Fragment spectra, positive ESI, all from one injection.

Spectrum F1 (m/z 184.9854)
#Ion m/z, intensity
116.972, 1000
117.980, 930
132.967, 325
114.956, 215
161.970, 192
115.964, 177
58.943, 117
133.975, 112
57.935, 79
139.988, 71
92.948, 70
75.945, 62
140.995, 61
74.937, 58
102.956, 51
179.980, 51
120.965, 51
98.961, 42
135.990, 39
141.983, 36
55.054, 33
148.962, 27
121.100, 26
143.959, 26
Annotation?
Reads as inorganic or metal-containing ion. Eluted at 5.8 min.

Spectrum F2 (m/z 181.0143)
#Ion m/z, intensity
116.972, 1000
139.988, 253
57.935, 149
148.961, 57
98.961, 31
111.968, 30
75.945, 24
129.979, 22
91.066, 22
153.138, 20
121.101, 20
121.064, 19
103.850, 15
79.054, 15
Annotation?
Reads as inorganic or metal-containing ion. Eluted at 5.8 min.

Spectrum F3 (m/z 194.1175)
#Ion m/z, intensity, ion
135.044, 1000, C8H7O2+ loss of C3H9N
194.117, 999, precursor
58.065, 245, C3H8N+ loss of C8H8O2
107.049, 199, C7H7O+ loss of C4H9NO
149.059, 123, C9H9O2+ loss of C2H7N
156.066, 42, 
63.960, 35, 
102.891, 32, 
Which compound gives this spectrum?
Tentatively (4-carboxyphenyl)methyl-trimethylazanium, C[N+](C)(C)Cc1ccc(C(=O)O)cc1 (C11H16NO2, [M]+). Eluted at 5.8 min.
Ranked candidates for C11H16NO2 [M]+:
- (4-carboxyphenyl)methyl-trimethylazanium, C[N+](C)(C)Cc1ccc(C(=O)O)cc1, p=57%
- (3-carboxyphenyl)methyl-trimethylazanium, C[N+](C)(C)Cc1cccc(C(=O)O)c1, p=6%
- other, p=37%

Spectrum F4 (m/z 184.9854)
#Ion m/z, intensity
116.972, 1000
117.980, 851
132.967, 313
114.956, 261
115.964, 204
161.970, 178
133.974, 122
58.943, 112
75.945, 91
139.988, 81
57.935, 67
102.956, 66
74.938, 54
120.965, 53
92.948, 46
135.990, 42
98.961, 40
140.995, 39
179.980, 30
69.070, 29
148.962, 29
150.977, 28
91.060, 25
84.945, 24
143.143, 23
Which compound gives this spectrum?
Reads as inorganic or metal-containing ion. Eluted at 5.9 min.

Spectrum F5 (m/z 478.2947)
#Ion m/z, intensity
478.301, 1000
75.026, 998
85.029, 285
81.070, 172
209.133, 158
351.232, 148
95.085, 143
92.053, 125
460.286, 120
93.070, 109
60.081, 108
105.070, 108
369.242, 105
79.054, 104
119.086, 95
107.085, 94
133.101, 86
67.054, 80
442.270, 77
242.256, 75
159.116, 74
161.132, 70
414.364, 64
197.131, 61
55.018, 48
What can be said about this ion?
Low-mass fragments fit 161.132 C12H17+, 159.116 C12H15+, 133.101 C10H13+, 119.086 C9H11+, 107.085 C8H11+, 105.070 C8H9+, 95.085 C7H11+, 93.070 C7H9+, 85.029 C4H5O2+, 81.070 C6H9+, 79.054 C6H7+, 67.054 C5H7+, 60.081 C3H10N+. Eluted at 5.9 min.

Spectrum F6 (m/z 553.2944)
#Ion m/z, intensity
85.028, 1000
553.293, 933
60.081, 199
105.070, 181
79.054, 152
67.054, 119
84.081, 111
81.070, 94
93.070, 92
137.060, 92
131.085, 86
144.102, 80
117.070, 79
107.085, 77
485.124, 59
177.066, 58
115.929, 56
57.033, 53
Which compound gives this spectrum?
Low-mass fragments fit 144.102 C7H14NO2+, 137.060 C8H9O2+, 131.085 C10H11+, 117.070 C9H9+, 107.085 C8H11+, 105.070 C8H9+, 93.070 C7H9+, 85.028 C4H5O2+, 84.081 C5H10N+, 81.070 C6H9+, 79.054 C6H7+, 67.054 C5H7+, 60.081 C3H10N+, 57.033 C3H5O+. Ranked ion formulas (unconfirmed): C28H45N2O7S+ 0.11. Eluted at 5.9 min.

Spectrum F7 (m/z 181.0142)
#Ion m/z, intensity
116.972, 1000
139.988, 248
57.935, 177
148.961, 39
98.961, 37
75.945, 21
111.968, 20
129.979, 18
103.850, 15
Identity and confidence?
Reads as inorganic or metal-containing ion. Eluted at 5.9 min.

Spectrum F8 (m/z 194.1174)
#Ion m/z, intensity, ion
135.044, 1000, C8H7O2+ loss of C3H9N
194.117, 930, precursor
58.065, 293, C3H8N+ loss of C8H8O2
107.049, 176, C7H7O+ loss of C4H9NO
152.107, 166, C9H14NO+ loss of C2H2O
149.059, 131, C9H9O2+ loss of C2H7N
180.102, 55, C10H14NO2+ loss of CH2
79.054, 50, C6H7+ loss of C5H9NO2
156.065, 36, 
61.068, 30, 
Which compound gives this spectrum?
Tentatively (4-carboxyphenyl)methyl-trimethylazanium, C[N+](C)(C)Cc1ccc(C(=O)O)cc1 (C11H16NO2, [M]+). Eluted at 5.9 min.
Ranked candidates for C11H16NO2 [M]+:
- (4-carboxyphenyl)methyl-trimethylazanium, C[N+](C)(C)Cc1ccc(C(=O)O)cc1, p=56%
- (3-carboxyphenyl)methyl-trimethylazanium, C[N+](C)(C)Cc1cccc(C(=O)O)c1, p=6%
- other, p=38%

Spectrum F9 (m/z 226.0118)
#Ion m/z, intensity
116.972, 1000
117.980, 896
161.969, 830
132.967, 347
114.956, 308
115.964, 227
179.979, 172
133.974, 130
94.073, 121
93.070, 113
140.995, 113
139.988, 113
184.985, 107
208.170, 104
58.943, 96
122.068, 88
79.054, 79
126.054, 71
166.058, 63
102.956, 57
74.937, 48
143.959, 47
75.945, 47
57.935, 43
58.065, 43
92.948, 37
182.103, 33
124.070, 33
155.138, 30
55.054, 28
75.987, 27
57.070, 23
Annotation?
Reads as inorganic or metal-containing ion. Eluted at 5.9 min.

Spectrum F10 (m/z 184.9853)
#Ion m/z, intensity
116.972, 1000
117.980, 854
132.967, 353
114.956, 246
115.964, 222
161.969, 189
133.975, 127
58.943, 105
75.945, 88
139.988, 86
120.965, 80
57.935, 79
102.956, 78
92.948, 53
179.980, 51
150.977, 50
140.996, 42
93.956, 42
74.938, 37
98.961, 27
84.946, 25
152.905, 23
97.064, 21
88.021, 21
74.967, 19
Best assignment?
Reads as inorganic or metal-containing ion. Eluted at 5.9 min.

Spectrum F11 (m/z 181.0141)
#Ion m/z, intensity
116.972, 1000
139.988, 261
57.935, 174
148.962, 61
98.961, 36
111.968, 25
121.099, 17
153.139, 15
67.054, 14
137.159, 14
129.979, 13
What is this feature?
Reads as inorganic or metal-containing ion. Eluted at 6.0 min.

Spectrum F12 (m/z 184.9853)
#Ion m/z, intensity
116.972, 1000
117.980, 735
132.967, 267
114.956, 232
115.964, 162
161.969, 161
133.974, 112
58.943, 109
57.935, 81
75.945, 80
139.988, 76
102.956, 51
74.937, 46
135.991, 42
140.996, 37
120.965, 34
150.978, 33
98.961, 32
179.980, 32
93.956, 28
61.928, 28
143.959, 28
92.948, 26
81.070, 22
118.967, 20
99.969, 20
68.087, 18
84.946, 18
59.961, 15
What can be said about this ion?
Reads as inorganic or metal-containing ion. Eluted at 6.0 min.

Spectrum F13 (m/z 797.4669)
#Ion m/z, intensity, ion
137.060, 1000, C8H9O2+
423.361, 805, C30H47O+
441.372, 670, C30H49O2+
141.018, 627, C6H5O4+
95.086, 521, C7H11+
109.101, 383, C8H13+
85.028, 377, C4H5O2+
107.085, 304, C8H11+
203.178, 282, C15H23+
119.085, 281, C9H11+
81.070, 275, C6H9+
95.013, 259, C5H3O2+
135.116, 258, C10H15+
133.101, 239, C10H13+
121.101, 225, C9H13+
217.195, 190, C16H25+
161.132, 175, C12H17+
163.060, 172, C6H11O5+
159.117, 166, C12H15+
138.063, 165, 
189.164, 164, C14H21+
147.116, 151, C11H15+
93.070, 150, C7H9+
159.028, 150, C6H7O5+
91.039, 145, C3H7O3+
105.069, 141, C8H9+
163.148, 136, C12H19+
149.132, 134, C11H17+
207.174, 124, C14H23O+
247.204, 123, C17H27O+
599.395, 122, C36H55O7+ loss of C6H14O7
175.148, 119, C13H19+
229.194, 118, C17H25+
111.081, 115, C7H11O+
97.028, 110, C5H5O2+
177.163, 106, C13H21+
Which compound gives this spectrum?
[M+H]+ of C42H68O14; a weak lead is Soyasaponin III, CC1(C)CC(O)C2(C)CCC3(C)C(=CCC4C5(C)CCC(OC6OC(C(=O)O)C(O)C(O)C6OC6OC(CO)C(O)C(O)C6O)C(C)(CO)C5CCC43C)C2C1 or something close to it. Eluted at 6.0 min.
Ranked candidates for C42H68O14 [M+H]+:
- Soyasaponin III, CC1(C)CC(O)C2(C)CCC3(C)C(=CCC4C5(C)CCC(OC6OC(C(=O)O)C(O)C(O)C6OC6OC(CO)C(O)C(O)C6O)C(C)(CO)C5CCC43C)C2C1, p=29%
- other, p=71%

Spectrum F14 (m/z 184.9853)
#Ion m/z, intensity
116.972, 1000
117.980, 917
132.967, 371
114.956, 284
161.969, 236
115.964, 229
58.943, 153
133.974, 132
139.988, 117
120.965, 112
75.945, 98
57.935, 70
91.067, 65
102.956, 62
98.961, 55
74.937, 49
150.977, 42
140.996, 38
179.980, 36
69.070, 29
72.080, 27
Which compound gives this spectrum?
Reads as inorganic or metal-containing ion. Eluted at 6.1 min.

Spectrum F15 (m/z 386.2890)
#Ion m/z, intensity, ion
386.289, 1000, precursor
95.085, 676, C7H11+
109.101, 389, C8H13+
81.070, 280, C6H9+
67.054, 241, C5H7+
83.085, 172, C6H11+
85.028, 145, C4H5O2+
60.081, 140, C3H10N+
55.054, 135, C4H7+
183.174, 109, C12H23O+
123.117, 70, C9H15+
165.163, 58, C12H21+
69.070, 54, C5H9+
97.101, 53, C7H13+
144.102, 39, C7H14NO2+
327.215, 31, 
79.054, 26, 
93.070, 20, 
57.070, 19, 
84.081, 18, 
85.065, 16, 
107.085, 13, 
346.417, 12, 
263.833, 10, 
52.895, 9, 
Identity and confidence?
Ion formula C21H40NO5+; adduct and structure open. Likely class: Fatty Acyls. Eluted at 6.1 min.

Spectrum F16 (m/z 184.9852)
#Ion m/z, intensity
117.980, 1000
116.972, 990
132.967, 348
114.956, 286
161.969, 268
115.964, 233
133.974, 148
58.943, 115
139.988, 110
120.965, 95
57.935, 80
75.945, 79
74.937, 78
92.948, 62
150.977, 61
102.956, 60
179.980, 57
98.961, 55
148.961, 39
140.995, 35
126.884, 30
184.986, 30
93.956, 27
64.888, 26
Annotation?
Reads as inorganic or metal-containing ion. Eluted at 6.1 min.

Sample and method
Source: Mus musculus
Instrument: Q Exactive
Material: feces
Genotype: Baat knockout
Extract: 70% methanol
Title: BAAT knockout mouse metabolome
Keywords: Mouse, bile acid, BAAT
